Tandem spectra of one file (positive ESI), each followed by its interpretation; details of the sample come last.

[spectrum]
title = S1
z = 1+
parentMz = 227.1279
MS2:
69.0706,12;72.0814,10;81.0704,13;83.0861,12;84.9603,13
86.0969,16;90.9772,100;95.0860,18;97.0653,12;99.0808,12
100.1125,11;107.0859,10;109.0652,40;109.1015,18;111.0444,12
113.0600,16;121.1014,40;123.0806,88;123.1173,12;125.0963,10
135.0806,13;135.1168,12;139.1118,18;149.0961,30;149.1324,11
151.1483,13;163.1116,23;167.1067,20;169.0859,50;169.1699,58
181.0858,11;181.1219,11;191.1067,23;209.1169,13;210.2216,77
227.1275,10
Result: Precursor loses 2 H2O to 191.1067, C2H4O2 to 167.1067, CH2O2 + H2O to 163.1116, C5H8O4 to 95.0860. Small ions: 151.1483 C11H19+, 149.1324 C11H17+, 149.0961 C10H13O+, 135.1168 C10H15+, 135.0806 C9H11O+, 125.0963 C8H13O+, 123.1173 C9H15+, 123.0806 C8H11O+, 121.1014 C9H13+, 113.0600 C6H9O2+, 111.0444 C6H7O2+, 109.1015 C8H13+, 109.0652 C7H9O+, 107.0859 C8H11+, 99.0808 C6H11O+, 97.0653 C6H9O+, 95.0860 C7H11+, 86.0969 C5H12N+, 83.0861 C6H11+, 81.0704 C6H9+, 72.0814 C4H10N+, 69.0706 C5H9+. Possible markers: 86.0969 (leucine or isoleucine immonium). Retention time: 605 s. CE 30.

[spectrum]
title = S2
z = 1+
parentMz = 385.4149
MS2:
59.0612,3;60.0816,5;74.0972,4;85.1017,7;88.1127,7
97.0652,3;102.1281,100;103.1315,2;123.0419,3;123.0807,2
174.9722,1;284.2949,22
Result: Ion formula probably C24H53N2O+. (p = 0.55). Retention time: 607 s. CE 30.
Peak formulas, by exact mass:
- m/z 60.0816 C3H10N+
- m/z 74.0972 C4H12N+
- m/z 85.1017 C6H13+
- m/z 88.1127 C5H14N+
- m/z 102.1281 C6H16N+
- m/z 284.2949 C18H38NO+

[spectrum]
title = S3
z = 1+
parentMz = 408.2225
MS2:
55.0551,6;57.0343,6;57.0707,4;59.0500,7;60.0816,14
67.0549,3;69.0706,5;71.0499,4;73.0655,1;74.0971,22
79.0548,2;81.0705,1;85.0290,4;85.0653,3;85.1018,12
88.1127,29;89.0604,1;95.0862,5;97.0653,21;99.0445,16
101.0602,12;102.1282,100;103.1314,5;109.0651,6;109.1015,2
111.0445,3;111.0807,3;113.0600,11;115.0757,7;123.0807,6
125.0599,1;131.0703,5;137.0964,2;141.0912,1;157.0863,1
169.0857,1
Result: Ion formula probably C18H34NO9+. (p = 0.78). Retention time: 607 s. CE 30.
Peak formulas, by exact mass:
- m/z 55.0551 C4H7+
- m/z 57.0343 C3H5O+
- m/z 59.0500 C3H7O+
- m/z 69.0706 C5H9+
- m/z 71.0499 C4H7O+
- m/z 85.1018 C6H13+
- m/z 95.0862 C7H11+
- m/z 97.0653 C6H9O+
- m/z 99.0445 C5H7O2+
- m/z 101.0602 C5H9O2+
- m/z 109.0651 C7H9O+
- m/z 113.0600 C6H9O2+
- m/z 115.0757 C6H11O2+
- m/z 123.0807 C8H11O+
- m/z 131.0703 C6H11O3+

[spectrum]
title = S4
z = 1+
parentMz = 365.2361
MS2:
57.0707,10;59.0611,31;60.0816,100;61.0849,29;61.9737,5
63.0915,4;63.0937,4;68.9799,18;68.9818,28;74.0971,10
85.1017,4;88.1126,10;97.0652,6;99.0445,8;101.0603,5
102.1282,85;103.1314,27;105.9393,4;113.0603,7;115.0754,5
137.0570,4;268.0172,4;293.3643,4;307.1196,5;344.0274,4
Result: Small ions: 113.0603 C6H9O2+, 102.1282 C6H16N+, 101.0603 C5H9O2+, 99.0445 C5H7O2+, 97.0652 C6H9O+, 88.1126 C5H14N+, 74.0971 C4H12N+, 60.0816 C3H10N+, 59.0611 C2H7N2+, 57.0707 C4H9+. Retention time: 607 s. CE 30.

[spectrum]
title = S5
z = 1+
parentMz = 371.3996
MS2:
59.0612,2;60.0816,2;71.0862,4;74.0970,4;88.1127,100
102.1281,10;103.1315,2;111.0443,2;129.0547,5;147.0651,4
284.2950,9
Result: Candidate ion formulas, none certain: C23H51N2O+ (76% of fragment height). The first would be C23H50N2O as [M+H]+. Assuming C23H51N2O+: main product ions: 284.2950 C18H38NO+, 102.1281 C6H16N+, 88.1127 C5H14N+. Retention time: 610 s. CE 30.

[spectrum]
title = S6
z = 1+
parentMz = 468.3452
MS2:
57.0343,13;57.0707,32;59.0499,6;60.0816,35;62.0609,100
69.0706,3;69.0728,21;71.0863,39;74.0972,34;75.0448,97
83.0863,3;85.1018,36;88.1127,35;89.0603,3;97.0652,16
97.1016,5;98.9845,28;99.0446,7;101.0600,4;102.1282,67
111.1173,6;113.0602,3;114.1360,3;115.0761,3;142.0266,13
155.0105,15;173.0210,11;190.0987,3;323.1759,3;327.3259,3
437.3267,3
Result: Probably LPE O-18:0, C23H50NO6P, as [M+H]+. (p = 0.77). Retention time: 611 s. CE 30.
Peak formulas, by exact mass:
- m/z 57.0343 C3H5O+
- m/z 57.0707 C4H9+
- m/z 59.0499 C3H7O+
- m/z 60.0816 C3H10N+
- m/z 62.0609 C2H8NO+
- m/z 71.0863 C5H11+
- m/z 74.0972 C4H12N+
- m/z 75.0448 C3H7O2+
- m/z 85.1018 C6H13+
- m/z 88.1127 C5H14N+
- m/z 97.0652 C6H9O+
- m/z 97.1016 C7H13+
- m/z 98.9845 H4O4P+
- m/z 99.0446 C5H7O2+
- m/z 101.0600 C5H9O2+
- m/z 102.1282 C6H16N+
- m/z 111.1173 C8H15+
- m/z 142.0266 C2H9NO4P+
- m/z 155.0105 C3H8O5P+
- m/z 173.0210 C3H10O6P+

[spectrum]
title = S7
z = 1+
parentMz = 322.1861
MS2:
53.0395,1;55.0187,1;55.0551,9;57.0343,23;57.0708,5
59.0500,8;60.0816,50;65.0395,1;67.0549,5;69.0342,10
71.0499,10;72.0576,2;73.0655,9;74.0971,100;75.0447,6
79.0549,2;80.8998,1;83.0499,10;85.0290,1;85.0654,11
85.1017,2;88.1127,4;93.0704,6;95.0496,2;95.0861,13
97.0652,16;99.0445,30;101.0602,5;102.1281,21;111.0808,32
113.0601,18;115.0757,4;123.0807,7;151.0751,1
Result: Ion formula probably C14H28NO7+. (p = 0.76). Retention time: 612 s. CE 30.
Peak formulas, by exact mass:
- m/z 55.0551 C4H7+
- m/z 57.0343 C3H5O+
- m/z 57.0708 C4H9+
- m/z 59.0500 C3H7O+
- m/z 67.0549 C5H7+
- m/z 69.0342 C4H5O+
- m/z 71.0499 C4H7O+
- m/z 73.0655 C4H9O+
- m/z 75.0447 C3H7O2+
- m/z 83.0499 C5H7O+
- m/z 85.0654 C5H9O+
- m/z 93.0704 C7H9+
- m/z 95.0861 C7H11+
- m/z 97.0652 C6H9O+
- m/z 99.0445 C5H7O2+
- m/z 101.0602 C5H9O2+
- m/z 111.0808 C7H11O+
- m/z 113.0601 C6H9O2+
- m/z 115.0757 C6H11O2+
- m/z 123.0807 C8H11O+

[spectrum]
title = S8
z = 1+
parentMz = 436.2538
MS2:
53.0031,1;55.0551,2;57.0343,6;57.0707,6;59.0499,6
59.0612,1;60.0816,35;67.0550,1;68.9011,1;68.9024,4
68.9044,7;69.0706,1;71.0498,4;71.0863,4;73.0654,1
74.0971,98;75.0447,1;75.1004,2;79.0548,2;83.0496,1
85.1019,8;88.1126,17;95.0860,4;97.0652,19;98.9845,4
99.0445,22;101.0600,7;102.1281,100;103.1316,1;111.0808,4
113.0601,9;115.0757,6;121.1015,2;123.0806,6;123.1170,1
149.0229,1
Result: Ion formula probably C20H38NO9+. This spectrum alone may not be enough to confirm it. (p = 0.63). Retention time: 617 s. CE 30.
Peak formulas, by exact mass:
- m/z 57.0343 C3H5O+
- m/z 57.0707 C4H9+
- m/z 59.0499 C3H7O+
- m/z 85.1019 C6H13+
- m/z 95.0860 C7H11+
- m/z 97.0652 C6H9O+
- m/z 99.0445 C5H7O2+
- m/z 101.0600 C5H9O2+
- m/z 111.0808 C7H11O+
- m/z 113.0601 C6H9O2+
- m/z 115.0757 C6H11O2+
- m/z 123.0806 C8H11O+

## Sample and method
Organism or sample type: Homo sapiens
MS platform: Thermo Q Exactive Orbitrap
Material: pancreatic cancer cells
Extract: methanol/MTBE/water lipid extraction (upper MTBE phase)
Strain: MiaPaCa-2
Run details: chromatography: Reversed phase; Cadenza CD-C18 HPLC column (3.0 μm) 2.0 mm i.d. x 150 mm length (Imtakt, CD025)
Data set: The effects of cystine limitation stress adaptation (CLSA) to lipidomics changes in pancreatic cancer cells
